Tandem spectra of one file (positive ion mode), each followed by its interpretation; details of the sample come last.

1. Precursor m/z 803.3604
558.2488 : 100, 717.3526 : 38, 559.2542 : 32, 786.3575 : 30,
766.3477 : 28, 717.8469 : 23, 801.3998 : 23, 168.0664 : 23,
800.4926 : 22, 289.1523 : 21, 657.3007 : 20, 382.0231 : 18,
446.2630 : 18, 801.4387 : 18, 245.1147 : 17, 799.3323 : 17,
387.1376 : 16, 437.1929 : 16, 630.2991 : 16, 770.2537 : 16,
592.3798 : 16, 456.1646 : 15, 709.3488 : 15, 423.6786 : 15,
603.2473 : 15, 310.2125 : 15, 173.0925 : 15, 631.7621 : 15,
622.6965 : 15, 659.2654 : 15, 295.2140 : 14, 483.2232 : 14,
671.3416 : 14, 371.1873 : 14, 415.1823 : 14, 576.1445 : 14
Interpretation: Neutral losses: C6H10O4 to 657.3007. Low-mass fragments fit 168.0664 C8H10NO3+. Retention 210 s.

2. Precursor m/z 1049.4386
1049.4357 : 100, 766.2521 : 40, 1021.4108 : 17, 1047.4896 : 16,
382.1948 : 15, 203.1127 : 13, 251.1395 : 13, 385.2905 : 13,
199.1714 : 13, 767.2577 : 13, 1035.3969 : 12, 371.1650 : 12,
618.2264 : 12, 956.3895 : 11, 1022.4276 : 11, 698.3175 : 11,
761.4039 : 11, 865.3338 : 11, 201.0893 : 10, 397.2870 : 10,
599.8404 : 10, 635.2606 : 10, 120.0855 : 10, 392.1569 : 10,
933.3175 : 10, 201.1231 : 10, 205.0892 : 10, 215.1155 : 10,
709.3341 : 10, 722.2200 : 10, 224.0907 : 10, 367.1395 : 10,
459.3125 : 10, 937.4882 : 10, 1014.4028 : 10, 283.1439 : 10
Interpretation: Neutral losses: HCN to 1022.4276, C2H4 to 1021.4108, H2O + NH3 to 1014.4028. Retention 215 s.

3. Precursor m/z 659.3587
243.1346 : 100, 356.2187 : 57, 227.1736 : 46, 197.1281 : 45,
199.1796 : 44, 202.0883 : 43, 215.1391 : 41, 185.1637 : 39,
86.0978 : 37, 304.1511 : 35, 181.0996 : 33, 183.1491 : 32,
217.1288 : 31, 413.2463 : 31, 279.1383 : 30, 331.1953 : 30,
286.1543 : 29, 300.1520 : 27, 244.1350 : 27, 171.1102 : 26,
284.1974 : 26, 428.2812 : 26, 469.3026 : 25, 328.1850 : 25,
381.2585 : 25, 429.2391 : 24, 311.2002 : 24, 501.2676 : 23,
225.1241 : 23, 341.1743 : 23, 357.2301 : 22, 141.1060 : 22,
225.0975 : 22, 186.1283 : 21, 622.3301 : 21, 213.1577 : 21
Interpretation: Unassigned. Retention 221 s.

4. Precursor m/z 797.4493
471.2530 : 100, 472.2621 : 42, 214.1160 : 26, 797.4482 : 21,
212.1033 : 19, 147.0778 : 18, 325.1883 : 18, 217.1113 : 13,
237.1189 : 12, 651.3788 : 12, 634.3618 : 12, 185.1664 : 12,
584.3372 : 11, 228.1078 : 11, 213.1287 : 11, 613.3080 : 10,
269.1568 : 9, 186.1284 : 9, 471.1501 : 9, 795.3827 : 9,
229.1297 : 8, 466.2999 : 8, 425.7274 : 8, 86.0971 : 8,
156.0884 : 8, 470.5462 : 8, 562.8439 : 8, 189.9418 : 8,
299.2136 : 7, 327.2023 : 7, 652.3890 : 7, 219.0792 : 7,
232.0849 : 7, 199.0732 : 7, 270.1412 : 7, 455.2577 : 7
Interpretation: Best ion formula, uncertain: C35H61N10O11+. This scan alone may not settle the call. (p = 0.73). Retention 223 s.
Assigned peaks: 86.0971 = C5H12N+ | 156.0884 = C5H10N5O+ | 186.1284 = C13H16N+ | 199.0732 = C9H7N6+ | 212.1033 = C9H14N3O3+ | 229.1297 = C9H17N4O3+ | 237.1189 = C7H17N4O5+ | 797.4482 = C35H61N10O11+ precursor

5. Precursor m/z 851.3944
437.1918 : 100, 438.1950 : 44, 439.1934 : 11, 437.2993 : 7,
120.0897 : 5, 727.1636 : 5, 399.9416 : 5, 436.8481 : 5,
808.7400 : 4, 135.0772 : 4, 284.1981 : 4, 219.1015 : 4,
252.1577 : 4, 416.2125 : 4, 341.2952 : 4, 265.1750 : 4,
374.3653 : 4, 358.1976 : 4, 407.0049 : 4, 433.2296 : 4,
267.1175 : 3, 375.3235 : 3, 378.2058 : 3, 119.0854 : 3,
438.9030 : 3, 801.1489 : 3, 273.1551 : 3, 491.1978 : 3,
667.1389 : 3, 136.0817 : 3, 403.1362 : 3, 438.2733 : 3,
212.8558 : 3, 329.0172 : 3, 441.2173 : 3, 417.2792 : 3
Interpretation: Best ion formula, uncertain: C48H60NaO12+. This scan alone may not settle the call. (p = 0.71). Retention 367 s.
Assigned peaks: 439.1934 = C20H32NaO9+

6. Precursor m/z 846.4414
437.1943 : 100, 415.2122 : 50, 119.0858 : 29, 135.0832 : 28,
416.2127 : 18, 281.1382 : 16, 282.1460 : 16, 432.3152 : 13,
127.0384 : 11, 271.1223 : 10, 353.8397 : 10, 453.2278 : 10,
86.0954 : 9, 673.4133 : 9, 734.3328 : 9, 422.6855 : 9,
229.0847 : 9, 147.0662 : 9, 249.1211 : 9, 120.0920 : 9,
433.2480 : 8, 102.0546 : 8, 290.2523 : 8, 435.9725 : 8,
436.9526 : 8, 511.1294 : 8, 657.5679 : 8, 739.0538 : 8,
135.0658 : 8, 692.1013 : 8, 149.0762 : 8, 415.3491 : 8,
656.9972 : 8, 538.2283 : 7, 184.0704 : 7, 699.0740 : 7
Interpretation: Best ion formula, uncertain: C48H64NO12+. This ion alone may not settle the call. (p = 0.67). Retention 370 s.
Assigned peaks: 102.0546 = C4H8NO2+ | 119.0858 = C9H11+ | 127.0384 = C6H7O3+ | 135.0658 = C5H11O4+ | 147.0662 = C6H11O4+ | 229.0847 = C14H13O3+ | 281.1382 = C15H21O5+ | 282.1460 = C15H22O5+• | 415.2122 = C24H31O6+ | 437.1943 = C26H29O6+ | 453.2278 = C27H33O6+ | 538.2283 = C26H36NO11+

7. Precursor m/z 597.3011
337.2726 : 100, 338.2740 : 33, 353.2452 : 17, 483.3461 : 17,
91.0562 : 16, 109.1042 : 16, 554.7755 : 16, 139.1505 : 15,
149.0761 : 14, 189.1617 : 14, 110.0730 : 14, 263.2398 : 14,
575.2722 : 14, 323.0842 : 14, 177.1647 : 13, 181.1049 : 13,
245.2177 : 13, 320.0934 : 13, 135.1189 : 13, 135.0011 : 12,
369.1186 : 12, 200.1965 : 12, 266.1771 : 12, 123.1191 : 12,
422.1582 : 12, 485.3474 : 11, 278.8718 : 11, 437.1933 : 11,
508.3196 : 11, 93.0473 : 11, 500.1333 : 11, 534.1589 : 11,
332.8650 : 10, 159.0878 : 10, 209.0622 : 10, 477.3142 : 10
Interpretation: Best ion formula, uncertain: C27H50O12P+. Much of the strong signal is not assigned to this ion. Retention 379 s.

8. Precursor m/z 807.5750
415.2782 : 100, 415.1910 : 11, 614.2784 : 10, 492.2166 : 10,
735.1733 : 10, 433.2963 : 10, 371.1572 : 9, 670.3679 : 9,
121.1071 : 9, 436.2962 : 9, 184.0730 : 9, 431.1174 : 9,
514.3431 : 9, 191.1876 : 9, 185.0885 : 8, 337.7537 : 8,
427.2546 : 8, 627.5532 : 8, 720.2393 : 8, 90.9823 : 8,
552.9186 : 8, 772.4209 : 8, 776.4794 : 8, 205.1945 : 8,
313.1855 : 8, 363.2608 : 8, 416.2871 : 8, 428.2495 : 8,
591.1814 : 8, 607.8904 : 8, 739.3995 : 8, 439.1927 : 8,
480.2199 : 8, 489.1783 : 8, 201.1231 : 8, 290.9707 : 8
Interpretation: Ion formula C48H80NaO8+; adduct and structure open. This scan alone may not settle the call. Retention 385 s.

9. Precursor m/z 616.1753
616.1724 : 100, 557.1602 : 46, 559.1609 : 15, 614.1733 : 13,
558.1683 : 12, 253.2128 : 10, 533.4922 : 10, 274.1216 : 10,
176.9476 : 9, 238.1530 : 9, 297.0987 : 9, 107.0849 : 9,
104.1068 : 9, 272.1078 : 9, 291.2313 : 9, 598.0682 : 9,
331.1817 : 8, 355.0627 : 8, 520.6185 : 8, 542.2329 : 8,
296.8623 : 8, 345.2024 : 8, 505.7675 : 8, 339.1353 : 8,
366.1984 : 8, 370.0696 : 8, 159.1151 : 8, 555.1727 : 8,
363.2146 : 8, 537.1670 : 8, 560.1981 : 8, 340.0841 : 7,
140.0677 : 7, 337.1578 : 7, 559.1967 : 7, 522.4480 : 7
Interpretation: Low-mass fragments fit 107.0849 C8H11+, 104.1068 C5H14NO+. Retention 396 s.

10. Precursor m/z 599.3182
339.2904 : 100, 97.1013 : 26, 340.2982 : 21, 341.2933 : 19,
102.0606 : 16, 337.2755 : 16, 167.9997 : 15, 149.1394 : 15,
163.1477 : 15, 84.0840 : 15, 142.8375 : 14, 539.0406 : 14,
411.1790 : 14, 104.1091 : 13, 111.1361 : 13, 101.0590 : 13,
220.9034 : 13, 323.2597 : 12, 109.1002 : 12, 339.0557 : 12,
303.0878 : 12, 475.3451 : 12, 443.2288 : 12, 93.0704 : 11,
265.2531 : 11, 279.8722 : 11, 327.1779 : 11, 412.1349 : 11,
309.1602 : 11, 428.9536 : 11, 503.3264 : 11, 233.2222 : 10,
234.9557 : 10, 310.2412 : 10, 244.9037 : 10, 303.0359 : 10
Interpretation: Tentatively the lipid LPI 18:1 (C27H51O12P, [M+H]+). Retention 401 s.

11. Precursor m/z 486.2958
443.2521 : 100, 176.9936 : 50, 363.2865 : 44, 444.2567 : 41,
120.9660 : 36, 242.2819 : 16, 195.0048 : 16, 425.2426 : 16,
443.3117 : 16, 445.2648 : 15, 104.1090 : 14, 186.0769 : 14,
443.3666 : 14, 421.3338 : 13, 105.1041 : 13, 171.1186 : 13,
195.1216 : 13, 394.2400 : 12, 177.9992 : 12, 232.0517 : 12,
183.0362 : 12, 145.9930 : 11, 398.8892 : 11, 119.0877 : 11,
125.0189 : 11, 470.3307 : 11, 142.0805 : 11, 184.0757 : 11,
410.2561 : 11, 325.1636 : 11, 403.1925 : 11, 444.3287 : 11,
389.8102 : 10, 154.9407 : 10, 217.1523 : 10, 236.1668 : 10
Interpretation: Best ion formula, uncertain: C23H46NNaO6P+. Retention 427 s.

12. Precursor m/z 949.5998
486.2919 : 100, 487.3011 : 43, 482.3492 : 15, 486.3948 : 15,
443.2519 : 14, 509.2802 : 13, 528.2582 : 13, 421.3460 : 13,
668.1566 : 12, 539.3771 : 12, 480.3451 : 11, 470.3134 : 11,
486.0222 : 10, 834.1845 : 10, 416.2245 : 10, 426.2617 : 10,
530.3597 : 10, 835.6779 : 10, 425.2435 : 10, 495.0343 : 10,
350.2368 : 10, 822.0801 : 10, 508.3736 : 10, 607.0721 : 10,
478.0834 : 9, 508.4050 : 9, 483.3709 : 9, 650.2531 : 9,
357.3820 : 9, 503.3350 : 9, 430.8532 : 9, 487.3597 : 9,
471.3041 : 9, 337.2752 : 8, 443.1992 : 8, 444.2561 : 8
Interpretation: Tentatively the lipid LPE O-18:2 (C23H46NO6P, [2M+Na]+). This ion alone may not settle the call. (p = 0.59). Retention 428 s.
Assigned peaks: 357.3820 = C22H49N2O+

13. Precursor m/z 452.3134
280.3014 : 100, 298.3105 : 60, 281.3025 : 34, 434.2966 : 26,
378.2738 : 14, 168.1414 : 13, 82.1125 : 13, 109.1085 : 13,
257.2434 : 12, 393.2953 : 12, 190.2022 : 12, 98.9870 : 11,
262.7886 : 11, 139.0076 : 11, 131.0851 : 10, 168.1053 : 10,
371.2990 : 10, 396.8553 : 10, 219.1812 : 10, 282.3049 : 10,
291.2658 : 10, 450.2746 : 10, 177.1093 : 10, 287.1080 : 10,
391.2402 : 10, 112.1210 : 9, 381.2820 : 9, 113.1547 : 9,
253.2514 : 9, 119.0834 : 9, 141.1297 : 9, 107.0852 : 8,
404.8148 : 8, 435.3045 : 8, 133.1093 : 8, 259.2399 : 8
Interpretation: Best ion formula, uncertain: C22H47NO6P+. (p = 0.64). Retention 438 s.
Assigned peaks: 107.0852 = C8H11+ | 131.0851 = C10H11+ | 253.2514 = C17H33O+ | 280.3014 = C19H38N+ | 298.3105 = C19H40NO+

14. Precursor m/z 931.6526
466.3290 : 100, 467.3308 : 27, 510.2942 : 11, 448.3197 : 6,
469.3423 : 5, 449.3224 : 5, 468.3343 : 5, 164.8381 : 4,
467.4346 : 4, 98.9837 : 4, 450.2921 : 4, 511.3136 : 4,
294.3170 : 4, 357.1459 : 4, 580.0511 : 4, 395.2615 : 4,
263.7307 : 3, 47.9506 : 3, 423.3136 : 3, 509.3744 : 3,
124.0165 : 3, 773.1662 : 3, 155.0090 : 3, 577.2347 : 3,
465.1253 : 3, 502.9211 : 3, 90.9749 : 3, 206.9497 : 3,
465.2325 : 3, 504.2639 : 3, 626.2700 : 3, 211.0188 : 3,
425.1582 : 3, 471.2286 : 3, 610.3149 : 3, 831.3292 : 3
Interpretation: Best ion formula, uncertain: C46H97N2O12P2+. This scan alone may not settle the call. (p = 0.78). Retention 459 s.
Assigned peaks: 467.4346 = C32H55N2+

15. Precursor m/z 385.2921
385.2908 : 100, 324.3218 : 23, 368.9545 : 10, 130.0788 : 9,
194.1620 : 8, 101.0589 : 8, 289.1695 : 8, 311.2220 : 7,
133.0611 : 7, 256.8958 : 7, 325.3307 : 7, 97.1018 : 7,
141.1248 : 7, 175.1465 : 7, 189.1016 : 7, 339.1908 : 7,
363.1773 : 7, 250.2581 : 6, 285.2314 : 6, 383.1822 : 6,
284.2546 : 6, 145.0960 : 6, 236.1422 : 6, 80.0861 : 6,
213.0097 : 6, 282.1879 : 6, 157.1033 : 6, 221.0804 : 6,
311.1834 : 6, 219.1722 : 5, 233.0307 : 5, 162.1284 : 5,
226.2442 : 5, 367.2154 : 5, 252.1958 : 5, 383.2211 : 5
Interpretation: Low-mass fragments fit 162.1284 C11H16N+, 97.1018 C7H13+. Retention 468 s.

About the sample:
Organism or sample type: Mus musculus
Acquired on: maXis
Preparation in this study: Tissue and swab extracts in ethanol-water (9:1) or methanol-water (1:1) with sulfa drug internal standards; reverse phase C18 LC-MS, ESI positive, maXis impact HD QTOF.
Sample: method: extraction ethanol-water (9:1); C18 positive ESI; genotype: specific pathogen free; extract: ethanol-water (9:1); sex: female; health: healthy
Title: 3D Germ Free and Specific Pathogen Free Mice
Keywords: mouse
